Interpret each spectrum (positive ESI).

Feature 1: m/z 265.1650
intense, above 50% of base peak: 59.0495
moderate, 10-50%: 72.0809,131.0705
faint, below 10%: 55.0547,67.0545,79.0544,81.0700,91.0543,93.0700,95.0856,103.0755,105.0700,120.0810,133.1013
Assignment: C12H25O6+; most likely C12H24O6 as [M+H]+. No structure assigned. Confidence 0.84. Eluted at 144 s.
Fragment ions: 131.0705: C6H11O3+; 105.0700: C8H9+; 103.0755: C5H11O2+; 95.0856: C7H11+; 93.0700: C7H9+; 91.0543: C7H7+; 81.0700: C6H9+; 79.0544: C6H7+; 59.0495: C3H7O+; 55.0547: C4H7+

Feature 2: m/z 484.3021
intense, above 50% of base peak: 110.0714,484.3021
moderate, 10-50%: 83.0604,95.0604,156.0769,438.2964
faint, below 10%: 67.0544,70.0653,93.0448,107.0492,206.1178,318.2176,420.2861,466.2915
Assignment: C24H42N3O7+; most likely C24H41N3O7 as [M+H]+. No structure assigned. A better scan would help confirm this. Confidence 0.77. Eluted at 144 s.
Fragment ions: 484.3021: C24H42N3O7+ precursor; 466.2915: C24H40N3O6+ loss of H2O; 438.2964: C23H40N3O5+ loss of CH2O2; 420.2861: C23H38N3O4+ loss of CH2O2 + H2O; 318.2176: C18H28N3O2+; 206.1178: C12H16NO2+; 156.0769: C6H10N3O2+; 110.0714: C5H8N3+; 107.0492: C7H7O+; 95.0604: C5H7N2+; 93.0448: C5H5N2+; 83.0604: C4H7N2+; 70.0653: C4H8N+; 67.0544: C5H7+

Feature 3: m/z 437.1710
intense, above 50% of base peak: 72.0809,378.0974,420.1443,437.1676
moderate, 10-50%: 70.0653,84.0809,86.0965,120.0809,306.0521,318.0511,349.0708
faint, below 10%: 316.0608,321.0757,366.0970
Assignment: Precursor loses NH3 to 420.1443, C3H9N to 378.0974. Tentative formulas, best first: C24H25N2O6+ (score 0.84, explains 79%); C16H29N4O8S+ (score 0.13, explains 95%). Under C24H25N2O6+: fragments: 420.1443 C24H22NO6+, 378.0974 C21H16NO6+, 366.0970 C20H16NO6+, 349.0708 C20H13O6+, 321.0757 C19H13O5+, 120.0809 C8H10N+, 86.0965 C5H12N+, 84.0809 C5H10N+, 72.0809 C4H10N+, 70.0653 C4H8N+. Eluted at 145 s.

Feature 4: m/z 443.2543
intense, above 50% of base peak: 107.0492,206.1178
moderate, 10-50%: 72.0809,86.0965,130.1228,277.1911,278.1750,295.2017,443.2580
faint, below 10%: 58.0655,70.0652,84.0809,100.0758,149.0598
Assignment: C25H35N2O5+; most likely C25H34N2O5 as [M+H]+. No structure assigned. A better scan would help confirm this. Confidence 0.76. Eluted at 145 s.
Possible structures for C25H34N2O5 [M+H]+ (probability): 0.13 O=C(CCc1ccc(O)cc1)NCCCN(CCCCO)C(=O)CCc1ccc(O)cc1 (in silico); 0.87 other
Fragment ions: 443.2580: C25H35N2O5+ precursor; 295.2017: C16H27N2O3+; 278.1750: C16H24NO3+; 277.1911: C16H25N2O2+; 206.1178: C12H16NO2+; 149.0598: C9H9O2+; 130.1228: C7H16NO+; 107.0492: C7H7O+; 100.0758: C5H10NO+; 86.0965: C5H12N+; 84.0809: C5H10N+; 72.0809: C4H10N+; 70.0652: C4H8N+; 58.0655: C3H8N+

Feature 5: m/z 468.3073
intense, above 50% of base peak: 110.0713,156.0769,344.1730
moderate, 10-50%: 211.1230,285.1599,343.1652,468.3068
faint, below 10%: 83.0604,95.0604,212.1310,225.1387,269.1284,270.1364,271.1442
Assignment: Ion formula probably C24H42N3O6+. A better scan would help confirm this. Confidence 0.74. Eluted at 146 s.
Fragment ions: 468.3068: C24H42N3O6+ precursor; 225.1387: C15H17N2+; 211.1230: C14H15N2+; 156.0769: C6H10N3O2+; 110.0713: C5H8N3+; 95.0604: C5H7N2+; 83.0604: C4H7N2+

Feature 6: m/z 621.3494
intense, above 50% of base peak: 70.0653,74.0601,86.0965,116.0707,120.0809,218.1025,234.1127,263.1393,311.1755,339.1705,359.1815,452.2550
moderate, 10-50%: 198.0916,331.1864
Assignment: The ion at 311.1755 would be the monomer if this is a proton-bound dimer. Small ions: 120.0809 C8H10N+, 116.0707 C5H10NO2+, 86.0965 C5H12N+, 74.0601 C3H8NO+, 70.0653 C4H8N+. Commonly read as 120.0809 (phenylalanine immonium), 86.0965 (leucine or isoleucine immonium), 70.0653 (proline immonium), though other structures fit. Tentative formulas, best first: C31H49N4O9+ (score 0.32, explains 100%). Eluted at 146 s.

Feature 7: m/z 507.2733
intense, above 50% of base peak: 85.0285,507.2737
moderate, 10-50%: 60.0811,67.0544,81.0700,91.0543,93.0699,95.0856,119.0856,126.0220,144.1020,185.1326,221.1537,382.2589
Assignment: C23H43N2O8S+; most likely C23H42N2O8S as [M+H]+. No structure assigned. Confidence 0.76. Eluted at 146 s.
Possible structures for C23H42N2O8S [M+H]+ (probability): 0.11 C[N+](C)(C)CC(CC(=O)[O-])OC(=O)CCCCCCCC=CCCCC(=O)NCCS(=O)(=O)O (in silico); 0.89 other
Fragment ions: 507.2737: C23H43N2O8S+ precursor; 382.2589: C21H36NO5+; 221.1537: C14H21O2+; 185.1326: C14H17+; 144.1020: C7H14NO2+; 126.0220: C2H8NO3S+; 119.0856: C9H11+; 95.0856: C7H11+; 93.0699: C7H9+; 91.0543: C7H7+; 85.0285: C4H5O2+; 81.0700: C6H9+; 67.0544: C5H7+; 60.0811: C3H10N+

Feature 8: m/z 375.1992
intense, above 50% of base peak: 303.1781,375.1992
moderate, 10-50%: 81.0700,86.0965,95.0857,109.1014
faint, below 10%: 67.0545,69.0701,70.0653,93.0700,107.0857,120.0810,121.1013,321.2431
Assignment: Small ions: 121.1013 C9H13+, 120.0810 C8H10N+, 109.1014 C8H13+, 107.0857 C8H11+, 95.0857 C7H11+, 93.0700 C7H9+, 86.0965 C5H12N+, 81.0700 C6H9+, 70.0653 C4H8N+, 69.0701 C5H9+, 67.0545 C5H7+. Commonly read as 86.0965 (leucine or isoleucine immonium), though other structures fit. Eluted at 147 s.

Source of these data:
Organism: Mus musculus
MS platform: Q Exactive
Study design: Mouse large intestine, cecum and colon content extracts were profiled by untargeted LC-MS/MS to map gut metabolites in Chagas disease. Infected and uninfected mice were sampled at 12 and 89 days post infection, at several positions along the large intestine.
Sample: treatment: Trypanosoma cruzi infection; method: reverse phase C8, positive ESI, Q Exactive Plus, ddMS2; time: 12 days post infection; material: colon contents
Title: Mice GIMap Large-Intestine Positive
